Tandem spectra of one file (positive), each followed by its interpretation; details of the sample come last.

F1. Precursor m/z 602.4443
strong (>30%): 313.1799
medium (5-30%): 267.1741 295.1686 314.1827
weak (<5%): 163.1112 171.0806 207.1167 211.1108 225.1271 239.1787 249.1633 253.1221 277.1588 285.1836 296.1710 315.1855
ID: Likely formula C36H56O6 ([M+NH4]+, ion C36H60NO6+). Observed at 13.4 min.
Annotated peaks: 267.1741 = C19H23O+; 295.1686 = C20H23O2+; 313.1799 = C20H25O3+

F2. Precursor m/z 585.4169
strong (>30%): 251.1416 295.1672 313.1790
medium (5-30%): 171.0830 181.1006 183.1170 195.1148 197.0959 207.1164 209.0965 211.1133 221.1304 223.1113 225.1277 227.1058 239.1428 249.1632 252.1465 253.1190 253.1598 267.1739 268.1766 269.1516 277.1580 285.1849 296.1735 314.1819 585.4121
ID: Likely formula C36H56O6 ([M+H]+, ion C36H57O6+). Observed at 13.4 min.
Candidates for C36H56O6 [M+H]+, with the chance of each: CCCCCCC=CCCCCCCCC(=O)OC1C(C)=CC23C(=O)C(C=C(CO)C(O)C12O)C1C(CC3C)C1(C)C, p=0.14; other, p=0.86
Annotated peaks: 181.1006 = C14H13+; 183.1170 = C14H15+; 195.1148 = C15H15+; 197.0959 = C14H13O+; 207.1164 = C16H15+; 209.0965 = C15H13O+; 211.1133 = C15H15O+; 221.1304 = C17H17+; 223.1113 = C16H15O+; 225.1277 = C16H17O+; 227.1058 = C15H15O2+; 239.1428 = C17H19O+; 249.1632 = C19H21+; 251.1416 = C18H19O+; 253.1190 = C17H17O2+; 253.1598 = C18H21O+; 267.1739 = C19H23O+; 269.1516 = C18H21O2+; 277.1580 = C20H21O+; 285.1849 = C19H25O2+; 295.1672 = C20H23O2+; 313.1790 = C20H25O3+; 585.4121 = C36H57O6+ precursor

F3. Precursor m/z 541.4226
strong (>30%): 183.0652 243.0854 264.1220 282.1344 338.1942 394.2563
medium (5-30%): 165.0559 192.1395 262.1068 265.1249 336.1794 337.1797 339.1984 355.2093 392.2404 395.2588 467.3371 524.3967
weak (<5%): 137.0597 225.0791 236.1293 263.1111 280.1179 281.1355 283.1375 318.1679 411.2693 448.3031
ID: Ion formula probably C30H57N2O6+. Another ion of the same compound would help confirm this. Observed at 12.1 min.
Annotated peaks: 165.0559 = C9H9O3+; 183.0652 = C9H11O4+; 192.1395 = C12H18NO+; 243.0854 = C11H15O6+; 262.1068 = C14H16NO4+; 264.1220 = C14H18NO4+; 282.1344 = C14H20NO5+; 355.2093 = C19H31O6+; 411.2693 = C23H39O6+; 467.3371 = C27H47O6+ (C3H10N2 lost); 524.3967 = C30H54NO6+ (NH3 lost)

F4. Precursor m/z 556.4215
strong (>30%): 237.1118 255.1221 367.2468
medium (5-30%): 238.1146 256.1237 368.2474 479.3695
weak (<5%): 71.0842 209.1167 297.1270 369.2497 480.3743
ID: Likely formula C31H54O7 ([M+NH4]+, ion C31H58NO7+). A better scan would help confirm this. Observed at 13.7 min.
Annotated peaks: 237.1118 = C13H17O4+; 255.1221 = C13H19O5+; 367.2468 = C21H35O5+; 479.3695 = C29H51O5+ (C2H7NO2 lost)

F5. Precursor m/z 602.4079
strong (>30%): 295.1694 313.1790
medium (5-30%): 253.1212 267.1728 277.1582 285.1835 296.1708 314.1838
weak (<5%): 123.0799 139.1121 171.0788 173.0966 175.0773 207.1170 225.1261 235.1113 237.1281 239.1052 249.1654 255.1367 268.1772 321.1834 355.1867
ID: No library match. Ranked ion formulas (unconfirmed): C35H56NO7+, score 0.17. Observed at 12.7 min.

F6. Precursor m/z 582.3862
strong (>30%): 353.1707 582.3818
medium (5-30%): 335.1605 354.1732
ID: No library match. Ranked ion formulas (unconfirmed): C28H56NO11+, score 0.21. Observed at 13.2 min.

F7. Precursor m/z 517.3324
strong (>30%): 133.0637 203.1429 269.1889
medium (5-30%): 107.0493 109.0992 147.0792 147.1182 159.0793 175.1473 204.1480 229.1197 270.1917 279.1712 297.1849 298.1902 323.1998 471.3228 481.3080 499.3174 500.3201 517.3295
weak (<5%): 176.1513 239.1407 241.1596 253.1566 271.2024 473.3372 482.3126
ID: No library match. Ranked ion formulas (unconfirmed): C26H49N2O6S+, score 0.14. Precursor loses H2O to 499.3174, 2 H2O to 481.3080, CH2O2 to 471.3228. Observed at 12.0 min.

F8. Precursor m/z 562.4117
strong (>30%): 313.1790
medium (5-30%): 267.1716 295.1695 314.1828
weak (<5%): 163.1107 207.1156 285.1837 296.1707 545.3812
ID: Ion formula probably C33H56NO6+. Some main peaks are unassigned, so the spectrum may be mixed. Observed at 12.1 min.

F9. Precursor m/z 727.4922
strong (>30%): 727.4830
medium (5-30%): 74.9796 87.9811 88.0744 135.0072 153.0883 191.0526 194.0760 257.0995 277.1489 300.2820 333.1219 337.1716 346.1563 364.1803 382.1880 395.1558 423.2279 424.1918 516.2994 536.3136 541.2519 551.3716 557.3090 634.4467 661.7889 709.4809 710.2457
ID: Ion formula probably C42H67N2O8+. Another ion of the same compound would help confirm this. Observed at 12.1 min.
Annotated peaks: 88.0744 = C4H10NO+; 153.0883 = C4H13N2O4+; 191.0526 = C7H11O6+; 333.1219 = C20H17N2O3+; 346.1563 = C26H20N+; 423.2279 = C25H31N2O4+; 424.1918 = C21H30NO8+; 516.2994 = C29H42NO7+; 557.3090 = C32H45O8+; 634.4467 = C40H60NO5+ (C2H7NO3 lost); 709.4809 = C42H65N2O7+ (H2O lost); 727.4830 = C42H67N2O8+ precursor

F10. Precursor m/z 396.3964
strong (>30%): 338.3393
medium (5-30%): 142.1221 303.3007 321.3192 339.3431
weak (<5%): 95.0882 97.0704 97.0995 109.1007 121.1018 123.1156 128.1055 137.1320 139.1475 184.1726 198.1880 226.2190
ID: Ion formula probably C24H50N3O+. Another ion of the same compound would help confirm this. Observed at 12.4 min.
Annotated peaks: 142.1221 = C8H16NO+; 303.3007 = C22H39+ (C2H11N3O lost); 338.3393 = C22H44NO+ (C2H6N2 lost)

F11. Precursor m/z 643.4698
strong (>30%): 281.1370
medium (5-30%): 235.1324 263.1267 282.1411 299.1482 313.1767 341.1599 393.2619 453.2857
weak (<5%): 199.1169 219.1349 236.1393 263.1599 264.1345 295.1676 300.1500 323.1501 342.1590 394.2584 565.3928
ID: Ion formula probably C38H63N2O6+. Another ion of the same compound would help confirm this. Observed at 13.4 min.
Annotated peaks: 235.1324 = C14H19O3+; 263.1267 = C15H19O4+; 281.1370 = C15H21O5+; 299.1482 = C15H23O6+; 393.2619 = C23H37O5+

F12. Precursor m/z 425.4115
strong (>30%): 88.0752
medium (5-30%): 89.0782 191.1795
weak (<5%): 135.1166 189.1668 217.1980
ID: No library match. Ranked ion formulas (unconfirmed): C26H53N2O2+, score 0.50. If right, neutral C26H52N2O2, [M+H]+. Assuming C26H53N2O2+: assigned ions: 191.1795 C14H23+, 88.0752 C4H10NO+. Observed at 12.4 min.

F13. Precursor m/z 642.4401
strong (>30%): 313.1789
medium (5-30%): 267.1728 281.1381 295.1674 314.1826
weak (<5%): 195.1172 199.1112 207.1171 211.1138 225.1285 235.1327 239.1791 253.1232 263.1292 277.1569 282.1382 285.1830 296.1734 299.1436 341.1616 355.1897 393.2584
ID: Ion formula probably C38H60NO7+. A better scan would help confirm this. Observed at 13.5 min.
Annotated peaks: 211.1138 = C15H15O+; 253.1232 = C17H17O2+; 267.1728 = C19H23O+; 277.1569 = C20H21O+; 281.1381 = C15H21O5+; 295.1674 = C20H23O2+; 313.1789 = C20H25O3+

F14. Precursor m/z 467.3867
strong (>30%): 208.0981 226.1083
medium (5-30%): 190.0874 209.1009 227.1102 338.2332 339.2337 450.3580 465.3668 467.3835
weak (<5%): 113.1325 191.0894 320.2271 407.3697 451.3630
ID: Ion formula probably C32H51O2+. A better scan would help confirm this. Some main peaks are unassigned, so the spectrum may be mixed. Observed at 12.8 min.

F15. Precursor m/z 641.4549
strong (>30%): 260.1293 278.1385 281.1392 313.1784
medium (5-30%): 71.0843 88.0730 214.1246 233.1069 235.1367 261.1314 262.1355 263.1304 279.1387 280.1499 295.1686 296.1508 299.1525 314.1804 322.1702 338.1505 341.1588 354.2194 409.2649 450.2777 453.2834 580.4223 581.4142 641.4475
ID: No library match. No confident formula. Low-mass fragments fit 71.0843 C5H11+. Observed at 13.4 min.

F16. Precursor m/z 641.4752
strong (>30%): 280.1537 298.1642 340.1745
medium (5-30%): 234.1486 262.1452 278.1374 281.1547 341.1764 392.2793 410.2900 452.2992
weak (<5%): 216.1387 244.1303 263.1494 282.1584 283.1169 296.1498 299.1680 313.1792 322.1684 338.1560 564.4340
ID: Ion formula probably C35H65N2O8+. Observed at 13.0 min.
Annotated peaks: 234.1486 = C14H20NO2+; 262.1452 = C15H20NO3+; 278.1374 = C15H20NO4+; 280.1537 = C15H22NO4+; 298.1642 = C15H24NO5+; 340.1745 = C17H26NO6+; 392.2793 = C23H38NO4+; 410.2900 = C23H40NO5+; 452.2992 = C25H42NO6+

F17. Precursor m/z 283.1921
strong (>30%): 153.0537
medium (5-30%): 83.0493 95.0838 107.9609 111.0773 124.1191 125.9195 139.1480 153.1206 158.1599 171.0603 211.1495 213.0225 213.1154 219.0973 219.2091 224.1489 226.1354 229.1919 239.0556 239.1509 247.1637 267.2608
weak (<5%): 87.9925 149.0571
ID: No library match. Ranked ion formulas (unconfirmed): C16H27O4+, score 0.12. Low-mass fragments fit 139.1480 C10H19+. Observed at 12.5 min.

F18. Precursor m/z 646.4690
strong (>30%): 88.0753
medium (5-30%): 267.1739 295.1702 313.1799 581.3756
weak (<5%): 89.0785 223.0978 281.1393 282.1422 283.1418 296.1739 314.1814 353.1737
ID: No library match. Ranked ion formulas (unconfirmed): C38H64NO7+, score 0.43. Low-mass fragments fit 88.0753 C4H10NO+. Observed at 13.2 min.

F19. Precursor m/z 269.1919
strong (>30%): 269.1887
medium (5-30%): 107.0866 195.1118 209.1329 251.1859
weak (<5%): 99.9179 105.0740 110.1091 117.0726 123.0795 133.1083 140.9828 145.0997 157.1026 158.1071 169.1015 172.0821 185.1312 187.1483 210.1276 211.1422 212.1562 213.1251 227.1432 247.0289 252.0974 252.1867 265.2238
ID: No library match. No confident formula. Precursor loses C3H6 to 227.1432. Low-mass fragments fit 107.0866 C8H11+. Observed at 12.1 min.

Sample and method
Organism or sample type: Euphorbia weberbaueri
MS platform: Maxis II q-TOF
Preparation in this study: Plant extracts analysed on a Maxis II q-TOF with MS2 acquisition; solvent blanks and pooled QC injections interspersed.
Project: Various plant parts
